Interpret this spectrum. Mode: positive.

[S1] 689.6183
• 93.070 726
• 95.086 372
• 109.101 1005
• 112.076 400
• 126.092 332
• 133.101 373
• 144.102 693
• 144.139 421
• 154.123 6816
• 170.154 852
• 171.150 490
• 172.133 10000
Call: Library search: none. Tentative formulas, best first: C43H81N2O4+ (86% of fragment height). Assuming C43H81N2O4+: peaks explained: 172.133 C9H18NO2+, 171.150 C9H19N2O+, 170.154 C10H20NO+, 154.123 C9H16NO+, 144.139 C8H18NO+, 144.102 C7H14NO2+, 112.076 C6H10NO+, 109.101 C8H13+, 93.070 C7H9+. Elutes at 12.5 min.

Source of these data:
Source given for the study: environmental samples
Mass spectrometer: Q Exactive
Study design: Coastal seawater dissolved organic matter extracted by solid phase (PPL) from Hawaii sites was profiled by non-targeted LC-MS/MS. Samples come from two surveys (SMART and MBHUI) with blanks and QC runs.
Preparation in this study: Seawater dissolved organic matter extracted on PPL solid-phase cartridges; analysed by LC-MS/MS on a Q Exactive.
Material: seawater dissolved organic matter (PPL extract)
Extract: PPL solid phase extraction
Setting: coastal survey (MBHUI)
Project: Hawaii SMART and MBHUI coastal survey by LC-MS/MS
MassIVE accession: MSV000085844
